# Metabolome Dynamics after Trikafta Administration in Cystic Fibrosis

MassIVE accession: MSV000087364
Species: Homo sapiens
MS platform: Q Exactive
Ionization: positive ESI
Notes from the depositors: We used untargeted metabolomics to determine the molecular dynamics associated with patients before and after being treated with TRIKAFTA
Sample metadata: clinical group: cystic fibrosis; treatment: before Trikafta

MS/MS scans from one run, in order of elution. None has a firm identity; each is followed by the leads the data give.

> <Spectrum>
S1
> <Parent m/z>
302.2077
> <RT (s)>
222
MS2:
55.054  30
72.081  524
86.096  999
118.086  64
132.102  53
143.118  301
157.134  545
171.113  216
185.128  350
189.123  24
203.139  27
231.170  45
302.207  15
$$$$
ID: Tentatively Ala-Ile-Val, CCC(C)C(NC(=O)C(C)N)C(=O)NC(C(=O)O)C(C)C or a related isomer (C14H27N3O4, [M+H]+). Estimated probability 0.56.
Assigned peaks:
72.081 = C4H10N+
86.096 = C5H12N+
118.086 = C5H12NO2+
132.102 = C6H14NO2+
143.118 = C7H15N2O+
157.134 = C8H17N2O+
171.113 = C8H15N2O2+
185.128 = C9H17N2O2+
231.170 = C11H23N2O3+ (loss of C3H5NO)
302.207 = C14H28N3O4+ precursor
Possible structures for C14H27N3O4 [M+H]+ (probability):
Ala-Ile-Val, CCC(C)C(NC(=O)C(C)N)C(=O)NC(C(=O)O)C(C)C, p=56%
Ala-Leu-Val, CC(C)CC(NC(=O)C(C)N)C(=O)NC(C(=O)O)C(C)C, p=6%
none of these, p=38%

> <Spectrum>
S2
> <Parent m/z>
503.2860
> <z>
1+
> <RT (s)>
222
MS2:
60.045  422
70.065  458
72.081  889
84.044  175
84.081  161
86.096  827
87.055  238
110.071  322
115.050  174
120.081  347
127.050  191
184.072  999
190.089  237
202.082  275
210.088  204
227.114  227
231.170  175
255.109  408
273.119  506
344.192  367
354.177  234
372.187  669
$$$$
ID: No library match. Formula: undetermined. Small ions: 127.050 C5H7N2O2+, 120.081 C8H10N+, 115.050 C4H7N2O2+, 110.071 C5H8N3+, 87.055 C3H7N2O+, 86.096 C5H12N+, 84.081 C5H10N+, 84.044 C4H6NO+, 72.081 C4H10N+, 70.065 C4H8N+, 60.045 C2H6NO+.

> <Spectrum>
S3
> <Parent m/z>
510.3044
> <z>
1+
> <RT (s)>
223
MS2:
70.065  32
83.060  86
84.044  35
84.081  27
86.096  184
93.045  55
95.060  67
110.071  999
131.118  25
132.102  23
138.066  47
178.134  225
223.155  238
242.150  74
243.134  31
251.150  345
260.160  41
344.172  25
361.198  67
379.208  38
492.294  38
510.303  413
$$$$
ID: Ion C23H40N7O6+, likely [M+H]+ of C23H39N7O6; structure open. Estimated probability 0.75.
Assigned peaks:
83.060 = C4H7N2+
86.096 = C5H12N+
93.045 = C5H5N2+
95.060 = C5H7N2+
110.071 = C5H8N3+
138.066 = C6H8N3O+
178.134 = C10H16N3+
223.155 = C11H19N4O+
242.150 = C11H20N3O3+
260.160 = C11H22N3O4+
361.198 = C17H25N6O3+
510.303 = C23H40N7O6+ precursor

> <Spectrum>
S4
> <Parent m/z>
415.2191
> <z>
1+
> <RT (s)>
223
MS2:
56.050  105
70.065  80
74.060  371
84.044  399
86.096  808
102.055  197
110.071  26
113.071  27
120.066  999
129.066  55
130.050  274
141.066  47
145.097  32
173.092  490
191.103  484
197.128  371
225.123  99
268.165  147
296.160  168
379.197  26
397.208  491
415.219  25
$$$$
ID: Ion C18H31N4O7+, likely [M+H]+ of C18H30N4O7; structure open. Estimated probability 0.90.
Assigned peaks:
56.050 = C3H6N+
70.065 = C4H8N+
74.060 = C3H8NO+
84.044 = C4H6NO+
86.096 = C5H12N+
102.055 = C4H8NO2+
120.066 = C4H10NO3+
129.066 = C5H9N2O2+
130.050 = C5H8NO3+
141.066 = C6H9N2O2+
173.092 = C7H13N2O3+
191.103 = C7H15N2O4+
197.128 = C10H17N2O2+
225.123 = C11H17N2O3+
268.165 = C13H22N3O3+
296.160 = C14H22N3O4+
397.208 = C18H29N4O6+ (loss of H2O)
415.219 = C18H31N4O7+ precursor

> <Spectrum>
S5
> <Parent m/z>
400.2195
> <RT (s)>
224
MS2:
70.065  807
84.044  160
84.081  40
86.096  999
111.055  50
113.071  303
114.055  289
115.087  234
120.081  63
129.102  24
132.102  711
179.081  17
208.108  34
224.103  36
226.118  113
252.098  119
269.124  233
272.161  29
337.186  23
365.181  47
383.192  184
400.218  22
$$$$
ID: Ion C17H30N5O6+, likely [M+H]+ of C17H29N5O6; structure open. Estimated probability 0.73.
Assigned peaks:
70.065 = C4H8N+
84.044 = C4H6NO+
84.081 = C5H10N+
86.096 = C5H12N+
111.055 = C5H7N2O+
113.071 = C5H9N2O+
114.055 = C5H8NO2+
115.087 = C5H11N2O+
120.081 = C8H10N+
132.102 = C6H14NO2+
226.118 = C10H16N3O3+
252.098 = C11H14N3O4+
269.124 = C11H17N4O4+
365.181 = C17H25N4O5+ (loss of H2O + NH3)
383.192 = C17H27N4O6+ (loss of NH3)
400.218 = C17H30N5O6+ precursor
Possible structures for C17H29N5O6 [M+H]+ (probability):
CC(C)CC(NC(=O)C(CCCNC(N)=O)NC(=O)C1CCC(=O)N1)C(=O)O (in silico), p=9%
CCC(C)C(NC(=O)C(CCCNC(N)=O)NC(=O)C1CCC(=O)N1)C(=O)O (in silico), p=7%
none of these, p=84%

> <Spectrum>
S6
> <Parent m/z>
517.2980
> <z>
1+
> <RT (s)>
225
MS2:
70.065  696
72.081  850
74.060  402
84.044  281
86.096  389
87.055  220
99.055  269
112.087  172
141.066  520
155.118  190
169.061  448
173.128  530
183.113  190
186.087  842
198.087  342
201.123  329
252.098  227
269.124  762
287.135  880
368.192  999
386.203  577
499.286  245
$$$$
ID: Tentatively CC(C)CC(NC(=O)C(NC(=O)C(NC(=O)C(CC(N)=O)NC(=O)C(C)N)C(C)O)C(C)C)C(=O)O or a related isomer (C22H40N6O8, [M+H]+). Class: Carboxylic acids and derivatives. Estimated probability 0.51.
Assigned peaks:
70.065 = C4H8N+
72.081 = C4H10N+
74.060 = C3H8NO+
84.044 = C4H6NO+
86.096 = C5H12N+
87.055 = C3H7N2O+
99.055 = C4H7N2O+
112.087 = C5H10N3+
141.066 = C6H9N2O2+
155.118 = C8H15N2O+
169.061 = C7H9N2O3+
173.128 = C8H17N2O2+
183.113 = C9H15N2O2+
186.087 = C7H12N3O3+
198.087 = C8H12N3O3+
201.123 = C9H17N2O3+
252.098 = C11H14N3O4+
287.135 = C11H19N4O5+
368.192 = C16H26N5O5+
386.203 = C16H28N5O6+
499.286 = C22H39N6O7+ (loss of H2O)
Possible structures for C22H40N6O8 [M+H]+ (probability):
CC(C)CC(NC(=O)C(NC(=O)C(NC(=O)C(CC(N)=O)NC(=O)C(C)N)C(C)O)C(C)C)C(=O)O, p=11%
none of these, p=89%

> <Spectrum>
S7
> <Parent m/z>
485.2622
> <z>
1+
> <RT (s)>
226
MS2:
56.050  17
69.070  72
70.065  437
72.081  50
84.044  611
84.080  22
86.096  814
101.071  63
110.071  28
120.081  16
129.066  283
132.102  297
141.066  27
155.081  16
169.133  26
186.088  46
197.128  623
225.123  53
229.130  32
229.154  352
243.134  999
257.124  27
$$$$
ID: The ion at 243.134 would be the monomer if this is a proton-bound dimer. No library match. Formula: undetermined. Small ions: 132.102 C6H14NO2+, 129.066 C5H9N2O2+, 101.071 C4H9N2O+, 86.096 C5H12N+, 84.044 C4H6NO+, 72.081 C4H10N+, 70.065 C4H8N+, 69.070 C5H9+.

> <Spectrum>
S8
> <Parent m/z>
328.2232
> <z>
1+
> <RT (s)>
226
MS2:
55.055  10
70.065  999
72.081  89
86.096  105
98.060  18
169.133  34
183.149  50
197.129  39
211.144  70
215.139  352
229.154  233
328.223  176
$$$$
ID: Tentatively CCC(C)C(NC(=O)C1CCCN1C(=O)C(N)C(C)C)C(=O)O or a related isomer (C16H29N3O4, [M+H]+). Estimated probability 0.52.
Assigned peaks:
70.065 = C4H8N+
72.081 = C4H10N+
86.096 = C5H12N+
183.149 = C10H19N2O+
211.144 = C11H19N2O2+
215.139 = C10H19N2O3+
229.154 = C11H21N2O3+ (loss of C5H9NO)
328.223 = C16H30N3O4+ precursor
Possible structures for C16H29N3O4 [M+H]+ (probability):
Ile-Pro-Val, CCC(C)C(N)C(=O)N1CCCC1C(=O)NC(C(=O)O)C(C)C, p=28%
Leu-Pro-Val, CC(C)CC(N)C(=O)N1CCCC1C(=O)NC(C(=O)O)C(C)C, p=10%
CCC(C)C(NC(=O)C1CCCN1C(=O)C(N)C(C)C)C(=O)O, p=3%
none of these, p=59%

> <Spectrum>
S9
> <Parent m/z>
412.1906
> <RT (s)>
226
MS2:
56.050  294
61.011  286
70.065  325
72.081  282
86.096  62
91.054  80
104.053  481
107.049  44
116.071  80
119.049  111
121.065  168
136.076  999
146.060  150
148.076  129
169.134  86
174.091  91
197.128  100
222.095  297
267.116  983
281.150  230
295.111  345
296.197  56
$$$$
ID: [M+H]+ of C19H29N3O5S; probably Met-Tyr-Val, CSCCC(N)C(=O)NC(Cc1ccc(O)cc1)C(=O)NC(C(=O)O)C(C)C or a near isomer. Estimated probability 0.73.
Assigned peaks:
56.050 = C3H6N+
61.011 = C2H5S+
70.065 = C4H8N+
72.081 = C4H10N+
86.096 = C5H12N+
91.054 = C7H7+
104.053 = C4H10NS+
107.049 = C7H7O+
116.071 = C5H10NO2+
119.049 = C8H7O+
121.065 = C8H9O+
136.076 = C8H10NO+
146.060 = C9H8NO+
148.076 = C9H10NO+
169.134 = C9H17N2O+
174.091 = C11H12NO+
197.128 = C10H17N2O2+
222.095 = C12H16NOS+
267.116 = C13H19N2O2S+
281.150 = C14H21N2O4+
295.111 = C14H19N2O3S+
296.197 = C15H26N3O3+
Possible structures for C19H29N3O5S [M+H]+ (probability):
Met-Tyr-Val, CSCCC(N)C(=O)NC(Cc1ccc(O)cc1)C(=O)NC(C(=O)O)C(C)C, p=73%
none of these, p=27%

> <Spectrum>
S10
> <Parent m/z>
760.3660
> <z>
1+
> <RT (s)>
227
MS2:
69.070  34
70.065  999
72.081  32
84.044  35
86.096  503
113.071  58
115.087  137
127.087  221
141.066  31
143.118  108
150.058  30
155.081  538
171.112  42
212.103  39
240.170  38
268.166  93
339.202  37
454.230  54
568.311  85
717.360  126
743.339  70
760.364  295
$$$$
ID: Ion C31H54N9O11S+, likely [M+H]+ of C31H53N9O11S; structure open. Estimated probability 0.74.
Assigned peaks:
70.065 = C4H8N+
86.096 = C5H12N+
113.071 = C5H9N2O+
115.087 = C5H11N2O+
127.087 = C6H11N2O+
143.118 = C7H15N2O+
155.081 = C7H11N2O2+
171.112 = C8H15N2O2+
717.360 = C30H53N8O10S+ (loss of HNCO)
743.339 = C31H51N8O11S+ (loss of NH3)
760.364 = C31H54N9O11S+ precursor

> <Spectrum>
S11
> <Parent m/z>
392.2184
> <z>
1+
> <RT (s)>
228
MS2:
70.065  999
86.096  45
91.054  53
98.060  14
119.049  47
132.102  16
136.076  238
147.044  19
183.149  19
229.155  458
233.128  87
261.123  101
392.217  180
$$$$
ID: Tentatively Tyr-Pro-Ile, CCC(C)C(NC(=O)C1CCCN1C(=O)C(N)Cc1ccc(O)cc1)C(=O)O or a related isomer (C20H29N3O5, [M+H]+). Estimated probability 0.53.
Assigned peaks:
70.065 = C4H8N+
86.096 = C5H12N+
91.054 = C7H7+
119.049 = C8H7O+
136.076 = C8H10NO+
229.155 = C11H21N2O3+
233.128 = C13H17N2O2+
261.123 = C14H17N2O3+
392.217 = C20H30N3O5+ precursor
Possible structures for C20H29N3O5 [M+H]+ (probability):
Tyr-Pro-Ile, CCC(C)C(NC(=O)C1CCCN1C(=O)C(N)Cc1ccc(O)cc1)C(=O)O, p=19%
Tyr-Pro-Leu, CC(C)CC(NC(=O)C1CCCN1C(=O)C(N)Cc1ccc(O)cc1)C(=O)O, p=18%
none of these, p=63%

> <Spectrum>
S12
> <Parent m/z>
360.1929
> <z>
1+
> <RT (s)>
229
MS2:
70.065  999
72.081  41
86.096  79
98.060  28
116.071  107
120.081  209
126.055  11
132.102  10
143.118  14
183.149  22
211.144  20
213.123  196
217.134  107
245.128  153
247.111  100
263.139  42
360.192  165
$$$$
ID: [M+H]+ of C19H25N3O4; probably Pro-Phe-Pro, O=C(NC(Cc1ccccc1)C(=O)N1CCCC1C(=O)O)C1CCCN1 or a near isomer. Class: Polypeptides. Estimated probability 0.74.
Assigned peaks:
70.065 = C4H8N+
72.081 = C4H10N+
86.096 = C5H12N+
116.071 = C5H10NO2+
120.081 = C8H10N+
213.123 = C10H17N2O3+
217.134 = C13H17N2O+
245.128 = C14H17N2O2+
247.111 = C16H13N3+•
263.139 = C14H19N2O3+ (loss of C5H7NO)
360.192 = C19H26N3O4+ precursor
Possible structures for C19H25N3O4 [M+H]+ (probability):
Pro-Phe-Pro, O=C(NC(Cc1ccccc1)C(=O)N1CCCC1C(=O)O)C1CCCN1, p=74%
Phe-Pro-Pro, NC(Cc1ccccc1)C(=O)N1CCCC1C(=O)N1CCCC1C(=O)O, p=5%
none of these, p=21%

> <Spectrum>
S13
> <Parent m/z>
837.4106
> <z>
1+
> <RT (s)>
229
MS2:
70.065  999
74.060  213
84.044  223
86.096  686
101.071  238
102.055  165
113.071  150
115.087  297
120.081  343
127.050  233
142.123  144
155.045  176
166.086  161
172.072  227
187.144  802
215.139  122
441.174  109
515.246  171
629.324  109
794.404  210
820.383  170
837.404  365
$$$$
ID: Ion formula probably C36H57N10O13+. Class: Carboxylic acids and derivatives. Estimated probability 0.69.
Assigned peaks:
70.065 = C4H8N+
74.060 = C3H8NO+
84.044 = C4H6NO+
86.096 = C5H12N+
101.071 = C4H9N2O+
102.055 = C4H8NO2+
113.071 = C5H9N2O+
115.087 = C5H11N2O+
120.081 = C8H10N+
127.050 = C5H7N2O2+
142.123 = C8H16NO+
155.045 = C6H7N2O3+
166.086 = C9H12NO2+
172.072 = C6H10N3O3+
187.144 = C9H19N2O2+
215.139 = C10H19N2O3+
629.324 = C26H45N8O10+
794.404 = C35H56N9O12+ (loss of HNCO)
820.383 = C36H54N9O13+ (loss of NH3)
837.404 = C36H57N10O13+ precursor

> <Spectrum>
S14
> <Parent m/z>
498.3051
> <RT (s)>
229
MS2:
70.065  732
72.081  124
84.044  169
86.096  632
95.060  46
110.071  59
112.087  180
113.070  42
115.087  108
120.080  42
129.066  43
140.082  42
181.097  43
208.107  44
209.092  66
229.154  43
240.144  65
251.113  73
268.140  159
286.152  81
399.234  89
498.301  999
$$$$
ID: Ion C22H40N7O6+, likely [M+H]+ of C22H39N7O6; structure open. Estimated probability 0.86.
Assigned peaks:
70.065 = C4H8N+
72.081 = C4H10N+
84.044 = C4H6NO+
86.096 = C5H12N+
95.060 = C5H7N2+
110.071 = C5H8N3+
112.087 = C5H10N3+
113.070 = C5H9N2O+
115.087 = C5H11N2O+
120.080 = C8H10N+
129.066 = C5H9N2O2+
140.082 = C6H10N3O+
181.097 = C9H13N2O2+
208.107 = C10H14N3O2+
209.092 = C10H13N2O3+
240.144 = C9H22NO6+
251.113 = C11H15N4O3+
268.140 = C11H18N5O3+
399.234 = C17H31N6O5+ (loss of C5H9NO)
498.301 = C22H40N7O6+ precursor
Possible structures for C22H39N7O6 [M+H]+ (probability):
CC(C)CC(NC(=O)C(CCCNC(=N)N)NC(=O)C1CCC(=O)N1)C(=O)NC(C(=O)O)C(C)C (in silico), p=12%
none of these, p=88%

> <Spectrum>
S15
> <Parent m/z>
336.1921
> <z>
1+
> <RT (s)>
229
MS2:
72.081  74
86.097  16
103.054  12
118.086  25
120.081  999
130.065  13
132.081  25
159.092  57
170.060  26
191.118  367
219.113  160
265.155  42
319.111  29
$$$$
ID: Tentatively Ala-Phe-Val, CC(N)C(=O)NC(Cc1ccccc1)C(=O)NC(C(=O)O)C(C)C or a related isomer (C17H25N3O4, [M+H]+). Estimated probability 0.52.
Assigned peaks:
72.081 = C4H10N+
120.081 = C8H10N+
159.092 = C10H11N2+
191.118 = C11H15N2O+
219.113 = C12H15N2O2+
265.155 = C14H21N2O3+ (loss of C3H5NO)

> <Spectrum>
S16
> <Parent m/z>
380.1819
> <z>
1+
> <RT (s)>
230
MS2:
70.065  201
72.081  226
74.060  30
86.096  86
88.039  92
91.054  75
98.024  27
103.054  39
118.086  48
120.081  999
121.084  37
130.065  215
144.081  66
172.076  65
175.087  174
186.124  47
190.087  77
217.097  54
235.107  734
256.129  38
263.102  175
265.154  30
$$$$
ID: Tentatively Asp-Phe-Val, CC(C)C(NC(=O)C(Cc1ccccc1)NC(=O)C(N)CC(=O)O)C(=O)O or a related isomer (C18H25N3O6, [M+H]+). Estimated probability 0.65.
Assigned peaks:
70.065 = C4H8N+
72.081 = C4H10N+
86.096 = C5H12N+
88.039 = C3H6NO2+
91.054 = C7H7+
118.086 = C5H12NO2+
120.081 = C8H10N+
130.065 = C9H8N+
144.081 = C10H10N+
172.076 = C11H10NO+
175.087 = C10H11N2O+
186.124 = C8H16N3O2+
190.087 = C11H12NO2+
217.097 = C12H13N2O2+
235.107 = C12H15N2O3+
263.102 = C13H15N2O4+
Possible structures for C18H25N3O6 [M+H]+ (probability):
Asp-Phe-Val, CC(C)C(NC(=O)C(Cc1ccccc1)NC(=O)C(N)CC(=O)O)C(=O)O, p=65%
none of these, p=35%

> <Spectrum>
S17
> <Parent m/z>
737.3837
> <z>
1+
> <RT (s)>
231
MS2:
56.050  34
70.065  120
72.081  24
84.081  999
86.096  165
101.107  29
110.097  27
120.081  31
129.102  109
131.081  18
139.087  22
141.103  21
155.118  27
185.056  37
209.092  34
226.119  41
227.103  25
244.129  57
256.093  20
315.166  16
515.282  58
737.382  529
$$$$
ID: Ion C33H53N8O11+, likely [M+H]+ of C33H52N8O11; structure open. Class: Polypeptides. This scan alone may not settle the call. Estimated probability 0.88.
Assigned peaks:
70.065 = C4H8N+
84.081 = C5H10N+
86.096 = C5H12N+
129.102 = C6H13N2O+
226.119 = C10H16N3O3+
244.129 = C10H18N3O4+
515.282 = C22H39N6O8+
737.382 = C33H53N8O11+ precursor

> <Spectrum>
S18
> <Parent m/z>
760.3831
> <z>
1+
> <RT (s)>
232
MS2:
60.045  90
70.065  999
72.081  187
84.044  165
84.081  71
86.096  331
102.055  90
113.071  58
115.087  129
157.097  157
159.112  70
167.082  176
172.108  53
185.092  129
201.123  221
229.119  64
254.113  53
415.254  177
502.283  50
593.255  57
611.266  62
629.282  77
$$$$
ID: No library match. Formula: undetermined. Small ions: 172.108 C7H14N3O2+, 167.082 C8H11N2O2+, 157.097 C7H13N2O2+, 115.087 C5H11N2O+, 113.071 C5H9N2O+, 102.055 C4H8NO2+, 86.096 C5H12N+, 84.081 C5H10N+, 84.044 C4H6NO+, 72.081 C4H10N+, 70.065 C4H8N+, 60.045 C2H6NO+.

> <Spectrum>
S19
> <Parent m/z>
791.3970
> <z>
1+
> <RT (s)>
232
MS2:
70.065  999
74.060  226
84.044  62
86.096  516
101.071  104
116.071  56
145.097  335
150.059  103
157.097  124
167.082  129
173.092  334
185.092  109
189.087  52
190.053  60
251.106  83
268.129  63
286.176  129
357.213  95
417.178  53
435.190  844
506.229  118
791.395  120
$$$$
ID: Ion C33H59N8O12S+, likely [M+H]+ of C33H58N8O12S; structure open. Class: Polypeptides. Estimated probability 0.89.
Assigned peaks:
70.065 = C4H8N+
74.060 = C3H8NO+
84.044 = C4H6NO+
86.096 = C5H12N+
101.071 = C4H9N2O+
116.071 = C5H10NO2+
145.097 = C6H13N2O2+
150.059 = C5H12NO2S+
157.097 = C7H13N2O2+
173.092 = C7H13N2O3+
189.087 = C7H13N2O4+
190.053 = C7H12NO3S+
268.129 = C12H18N3O4+
286.176 = C13H24N3O4+
791.395 = C33H59N8O12S+ precursor

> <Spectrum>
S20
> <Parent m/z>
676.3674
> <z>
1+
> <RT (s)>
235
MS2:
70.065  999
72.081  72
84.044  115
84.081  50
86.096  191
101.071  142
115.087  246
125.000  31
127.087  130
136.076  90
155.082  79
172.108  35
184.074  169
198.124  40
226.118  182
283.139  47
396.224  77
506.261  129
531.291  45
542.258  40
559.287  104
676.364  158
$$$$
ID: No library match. Formula: undetermined. Small ions: 155.082 C7H11N2O2+, 136.076 C8H10NO+, 127.087 C6H11N2O+, 115.087 C5H11N2O+, 101.071 C4H9N2O+, 86.096 C5H12N+, 84.044 C4H6NO+, 72.081 C4H10N+, 70.065 C4H8N+.

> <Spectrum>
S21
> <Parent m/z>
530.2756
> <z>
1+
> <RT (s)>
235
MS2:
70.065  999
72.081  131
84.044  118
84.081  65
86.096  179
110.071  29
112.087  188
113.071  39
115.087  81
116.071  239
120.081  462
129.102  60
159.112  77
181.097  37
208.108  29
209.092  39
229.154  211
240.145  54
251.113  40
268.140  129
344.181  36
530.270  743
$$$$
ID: Ion C25H36N7O6+, likely [M+H]+ of C25H35N7O6; structure open. Class: Polypeptides. Estimated probability 0.88.
Assigned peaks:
70.065 = C4H8N+
72.081 = C4H10N+
84.044 = C4H6NO+
84.081 = C5H10N+
86.096 = C5H12N+
112.087 = C5H10N3+
115.087 = C5H11N2O+
116.071 = C5H10NO2+
120.081 = C8H10N+
129.102 = C6H13N2O+
159.112 = C7H15N2O2+
229.154 = C11H21N2O3+
268.140 = C11H18N5O3+
530.270 = C25H36N7O6+ precursor

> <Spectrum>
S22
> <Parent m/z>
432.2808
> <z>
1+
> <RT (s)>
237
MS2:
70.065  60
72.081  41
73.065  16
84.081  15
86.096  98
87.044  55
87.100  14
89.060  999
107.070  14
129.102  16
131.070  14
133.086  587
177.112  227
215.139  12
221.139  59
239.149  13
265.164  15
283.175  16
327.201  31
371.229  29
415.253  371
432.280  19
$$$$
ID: Likely Nonaethylene glycol, OCCOCCOCCOCCOCCOCCOCCOCCOCCO (C18H38O10, [M+NH4]+). Class: Organooxygen compounds. Estimated probability 0.87.
Assigned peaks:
87.044 = C4H7O2+
89.060 = C4H9O2+ (piece *CCOCCO)
133.086 = C6H13O3+ (piece *CCOCCOCCO)
177.112 = C8H17O4+ (piece *CCOCCOCCOCCO)
221.139 = C10H21O5+ (piece *CCOCCOCCOCCOCCO)
415.253 = C18H39O10+ (loss of NH3)
432.280 = C18H42NO10+ precursor
Possible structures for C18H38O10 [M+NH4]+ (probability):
Nonaethylene glycol, OCCOCCOCCOCCOCCOCCOCCOCCOCCO, p=87%
none of these, p=13%
